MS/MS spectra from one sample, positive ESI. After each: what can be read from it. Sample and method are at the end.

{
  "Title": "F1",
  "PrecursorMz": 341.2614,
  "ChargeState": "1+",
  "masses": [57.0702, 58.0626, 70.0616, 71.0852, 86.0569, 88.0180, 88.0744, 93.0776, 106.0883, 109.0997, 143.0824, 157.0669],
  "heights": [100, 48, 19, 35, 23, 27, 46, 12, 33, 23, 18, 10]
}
Tentative composition C18H38NaO4+. This ion alone may not settle the call. Retention time: 159 s.

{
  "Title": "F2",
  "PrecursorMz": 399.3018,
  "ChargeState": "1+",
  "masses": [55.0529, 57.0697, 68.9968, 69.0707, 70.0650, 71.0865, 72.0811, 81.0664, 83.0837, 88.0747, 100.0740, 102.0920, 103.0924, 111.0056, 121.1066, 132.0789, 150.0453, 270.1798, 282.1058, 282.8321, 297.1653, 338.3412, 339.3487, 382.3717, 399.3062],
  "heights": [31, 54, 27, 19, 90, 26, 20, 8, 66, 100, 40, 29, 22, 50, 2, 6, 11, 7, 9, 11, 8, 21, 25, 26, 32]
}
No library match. No formula scored well. Low-mass fragments fit 88.0747 C4H10NO+, 83.0837 C6H11+, 72.0811 C4H10N+, 71.0865 C5H11+, 70.0650 C4H8N+, 69.0707 C5H9+, 57.0697 C4H9+, 55.0529 C4H7+. Retention time: 160 s.

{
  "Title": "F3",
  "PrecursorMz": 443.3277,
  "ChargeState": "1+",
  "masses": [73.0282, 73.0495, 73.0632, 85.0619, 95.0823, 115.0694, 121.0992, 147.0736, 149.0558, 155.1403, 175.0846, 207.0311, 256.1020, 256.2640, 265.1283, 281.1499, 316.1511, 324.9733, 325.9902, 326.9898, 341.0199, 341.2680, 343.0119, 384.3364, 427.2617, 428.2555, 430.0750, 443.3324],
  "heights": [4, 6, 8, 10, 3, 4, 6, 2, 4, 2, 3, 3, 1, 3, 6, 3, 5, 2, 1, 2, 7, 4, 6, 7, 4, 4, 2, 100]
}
Reads as siloxane background ion. A better scan would help confirm this. Retention time: 163 s.

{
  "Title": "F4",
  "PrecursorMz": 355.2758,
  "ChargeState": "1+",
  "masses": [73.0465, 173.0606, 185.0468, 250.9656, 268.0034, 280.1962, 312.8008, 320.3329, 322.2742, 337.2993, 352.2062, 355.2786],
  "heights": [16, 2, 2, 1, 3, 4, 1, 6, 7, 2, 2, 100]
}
Reads as siloxane background ion. A better scan would help confirm this. Retention time: 167 s.

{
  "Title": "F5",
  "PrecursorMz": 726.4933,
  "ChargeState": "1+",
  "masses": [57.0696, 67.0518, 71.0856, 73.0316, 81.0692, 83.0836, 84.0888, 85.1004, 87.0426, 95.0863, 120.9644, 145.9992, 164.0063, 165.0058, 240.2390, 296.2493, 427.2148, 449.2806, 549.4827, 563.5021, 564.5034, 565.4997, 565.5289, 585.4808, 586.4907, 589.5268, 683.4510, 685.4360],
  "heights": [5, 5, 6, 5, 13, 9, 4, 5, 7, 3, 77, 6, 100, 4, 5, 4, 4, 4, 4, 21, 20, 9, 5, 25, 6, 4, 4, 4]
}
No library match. No formula scored well. Low-mass fragments fit 87.0426 C4H7O2+, 71.0856 C5H11+, 57.0696 C4H9+. Retention time: 167 s.

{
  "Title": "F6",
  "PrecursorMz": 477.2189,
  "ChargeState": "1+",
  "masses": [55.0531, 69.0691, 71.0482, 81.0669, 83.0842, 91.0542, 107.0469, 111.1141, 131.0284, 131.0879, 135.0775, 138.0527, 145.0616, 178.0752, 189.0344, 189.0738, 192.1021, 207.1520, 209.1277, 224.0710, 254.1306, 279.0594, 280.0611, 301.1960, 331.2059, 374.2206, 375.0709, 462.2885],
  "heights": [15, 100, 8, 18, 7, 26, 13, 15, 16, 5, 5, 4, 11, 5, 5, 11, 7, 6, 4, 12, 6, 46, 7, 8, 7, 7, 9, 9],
  "label": ["C4H7+", "C5H9+", "C4H7O+", "", "C6H11+", "C7H7+", "C5H8NaO+", "", "", "", "C7H12NaO+", "", "C8H10NaO+", "", "", "", "", "", "", "", "", "C15H12NaO4+ loss of C12H22O2", "", "", "", "", "", ""]
}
C27H34NaO6+; most likely C27H34O6 as [M+Na]+. No structure assigned. Class: Benzene and substituted derivatives. A better scan would help confirm this. Retention time: 168 s.
Structure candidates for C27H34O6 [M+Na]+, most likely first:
CC(C)C(=O)OCC(C)(C)C(OC(=O)c1ccccc1C(=O)OCc1ccccc1)C(C)C 0.44
CCCC(=O)OCC(C)(C)C(OC(=O)c1ccccc1C(=O)OCc1ccccc1)C(C)C 0.07
not listed 0.49

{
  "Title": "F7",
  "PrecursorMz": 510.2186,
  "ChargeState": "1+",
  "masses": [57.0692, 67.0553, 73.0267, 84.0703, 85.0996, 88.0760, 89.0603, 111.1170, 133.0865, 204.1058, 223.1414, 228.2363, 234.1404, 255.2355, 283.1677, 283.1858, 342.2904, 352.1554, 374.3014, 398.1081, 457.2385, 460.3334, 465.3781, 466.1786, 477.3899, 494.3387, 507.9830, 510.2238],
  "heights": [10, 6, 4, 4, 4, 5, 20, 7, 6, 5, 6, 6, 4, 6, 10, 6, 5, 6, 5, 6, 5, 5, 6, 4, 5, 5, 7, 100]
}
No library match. No formula scored well. Low-mass fragments fit 111.1170 C8H15+, 89.0603 C4H9O2+, 88.0760 C4H10NO+, 85.0996 C6H13+, 73.0267 C3H5O2+, 67.0553 C5H7+, 57.0692 C4H9+. Retention time: 169 s.

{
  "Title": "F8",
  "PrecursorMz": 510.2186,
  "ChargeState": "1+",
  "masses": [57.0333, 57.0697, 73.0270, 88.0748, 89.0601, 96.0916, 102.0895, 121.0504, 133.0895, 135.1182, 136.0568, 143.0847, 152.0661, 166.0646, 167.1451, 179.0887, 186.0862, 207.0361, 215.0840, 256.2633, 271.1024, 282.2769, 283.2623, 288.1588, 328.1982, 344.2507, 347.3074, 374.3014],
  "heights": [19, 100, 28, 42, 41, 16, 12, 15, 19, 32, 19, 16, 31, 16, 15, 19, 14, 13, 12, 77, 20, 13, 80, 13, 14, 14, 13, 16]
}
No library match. No formula scored well. Low-mass fragments fit 89.0601 C4H9O2+, 88.0748 C4H10NO+, 73.0270 C3H5O2+, 57.0697 C4H9+, 57.0333 C3H5O+. Retention time: 169 s.

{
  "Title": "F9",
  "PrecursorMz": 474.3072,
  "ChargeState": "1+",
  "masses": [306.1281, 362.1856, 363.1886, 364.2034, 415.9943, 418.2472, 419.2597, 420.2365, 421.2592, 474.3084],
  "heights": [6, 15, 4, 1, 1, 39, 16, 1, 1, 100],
  "label": ["", "C20H29NO3P+ loss of C8H16", "", "", "", "C24H37NO3P+ loss of C4H8", "", "", "", "C28H45NO3P+ precursor"]
}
Tentative composition C28H45NO3P+. Retention time: 179 s.
Structure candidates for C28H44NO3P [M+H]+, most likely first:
CC(C)(C)c1ccc(OP(N)(=O)Oc2ccc(C(C)(C)C)cc2C(C)(C)C)c(C(C)(C)C)c1 (in silico) 0.13
not listed 0.87

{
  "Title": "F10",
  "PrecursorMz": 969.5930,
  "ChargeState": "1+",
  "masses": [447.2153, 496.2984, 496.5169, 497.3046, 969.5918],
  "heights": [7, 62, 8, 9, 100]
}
Tentative composition C56H88N2NaO6P2+. This ion alone may not settle the call. Retention time: 179 s.

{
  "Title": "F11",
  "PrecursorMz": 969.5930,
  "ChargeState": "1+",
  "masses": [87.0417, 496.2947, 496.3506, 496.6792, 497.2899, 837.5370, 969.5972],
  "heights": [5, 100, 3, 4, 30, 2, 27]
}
Tentative composition C56H88N2NaO6P2+. This ion alone may not settle the call. Retention time: 179 s.

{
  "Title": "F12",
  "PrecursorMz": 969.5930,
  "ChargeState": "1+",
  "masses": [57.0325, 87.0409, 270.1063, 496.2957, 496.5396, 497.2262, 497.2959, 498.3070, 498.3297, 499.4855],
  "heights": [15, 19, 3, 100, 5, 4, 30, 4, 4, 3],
  "label": ["C3H5O+", "", "", "", "C33H70NO+", "", "", "", "", ""]
}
Tentative composition C56H88N2NaO6P2+. This ion alone may not settle the call. Retention time: 179 s.

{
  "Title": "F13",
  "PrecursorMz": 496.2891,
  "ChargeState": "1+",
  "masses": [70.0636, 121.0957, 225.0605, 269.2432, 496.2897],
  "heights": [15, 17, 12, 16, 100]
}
Tentative composition C28H44NNaO3P+. This ion alone may not settle the call. Retention time: 180 s.

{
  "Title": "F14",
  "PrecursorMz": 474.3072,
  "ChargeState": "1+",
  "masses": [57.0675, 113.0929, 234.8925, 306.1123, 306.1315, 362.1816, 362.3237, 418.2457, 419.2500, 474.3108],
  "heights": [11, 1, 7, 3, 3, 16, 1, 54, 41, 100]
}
Tentative composition C28H45NO3P+. A better scan would help confirm this. Retention time: 180 s.

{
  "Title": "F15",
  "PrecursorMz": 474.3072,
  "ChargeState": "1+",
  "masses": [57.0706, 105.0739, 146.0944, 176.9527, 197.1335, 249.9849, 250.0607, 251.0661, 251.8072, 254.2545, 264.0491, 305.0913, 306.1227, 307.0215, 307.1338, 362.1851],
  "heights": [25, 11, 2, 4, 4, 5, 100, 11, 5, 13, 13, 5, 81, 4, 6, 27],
  "label": ["C4H9+", "", "", "", "", "", "C12H13NO3P+", "", "", "", "", "", "C16H21NO3P+ loss of C12H24", "", "", "C20H29NO3P+ loss of C8H16"]
}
C28H45NO3P+; most likely C28H44NO3P as [M+H]+. No structure assigned. Class: Benzene and substituted derivatives. Retention time: 180 s.
Structure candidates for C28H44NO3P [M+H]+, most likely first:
CC(C)(C)c1ccc(OP(N)(=O)Oc2ccc(C(C)(C)C)cc2C(C)(C)C)c(C(C)(C)C)c1 (in silico) 0.18
not listed 0.82

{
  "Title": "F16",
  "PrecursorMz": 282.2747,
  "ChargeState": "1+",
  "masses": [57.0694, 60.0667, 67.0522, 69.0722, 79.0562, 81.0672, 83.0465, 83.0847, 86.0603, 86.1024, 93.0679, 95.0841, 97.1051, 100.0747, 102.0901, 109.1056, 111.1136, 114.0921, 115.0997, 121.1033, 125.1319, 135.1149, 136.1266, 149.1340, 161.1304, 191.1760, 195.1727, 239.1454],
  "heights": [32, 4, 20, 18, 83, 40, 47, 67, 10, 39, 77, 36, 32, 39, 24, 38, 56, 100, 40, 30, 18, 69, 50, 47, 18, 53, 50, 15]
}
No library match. No formula scored well. Low-mass fragments fit 57.0694 C4H9+. Retention time: 182 s.

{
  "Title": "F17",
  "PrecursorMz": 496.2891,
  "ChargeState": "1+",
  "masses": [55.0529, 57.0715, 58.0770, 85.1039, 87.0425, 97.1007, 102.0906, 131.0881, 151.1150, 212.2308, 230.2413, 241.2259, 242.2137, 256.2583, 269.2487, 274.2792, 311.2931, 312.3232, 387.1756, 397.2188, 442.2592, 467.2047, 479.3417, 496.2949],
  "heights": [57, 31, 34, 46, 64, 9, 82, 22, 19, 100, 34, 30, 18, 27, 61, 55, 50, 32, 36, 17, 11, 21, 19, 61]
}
Tentative composition C28H44NNaO3P+. This ion alone may not settle the call. Retention time: 182 s.

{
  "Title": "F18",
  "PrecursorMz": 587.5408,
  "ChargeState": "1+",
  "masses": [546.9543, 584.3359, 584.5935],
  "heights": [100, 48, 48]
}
The ion is C36H72N2NaO2+. This ion alone may not settle the call. Retention time: 183 s.

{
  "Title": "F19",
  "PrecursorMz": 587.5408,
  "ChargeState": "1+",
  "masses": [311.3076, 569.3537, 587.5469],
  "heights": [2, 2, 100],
  "label": ["C19H39N2O+", "", "C36H72N2NaO2+ precursor"]
}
Tentatively N-[2-(hexadecanoylamino)ethyl]octadecanamide, CCCCCCCCCCCCCCCCCC(=O)NCCNC(=O)CCCCCCCCCCCCCCC or a related isomer (C36H72N2O2, [M+Na]+). This ion alone may not settle the call. Retention time: 184 s.

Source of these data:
Organism or sample type: Antarctic bacteria
Acquired on: Agilent QTOF
Study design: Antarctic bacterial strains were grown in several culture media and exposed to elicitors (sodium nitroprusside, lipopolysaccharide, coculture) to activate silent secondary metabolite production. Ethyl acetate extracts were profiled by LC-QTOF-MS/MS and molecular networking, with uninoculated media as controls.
Medium: ISP2
Treatment: untreated control
Dataset: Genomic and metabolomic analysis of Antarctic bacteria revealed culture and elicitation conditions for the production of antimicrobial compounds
Keywords: Metabolome, Antarctic, Bacteria
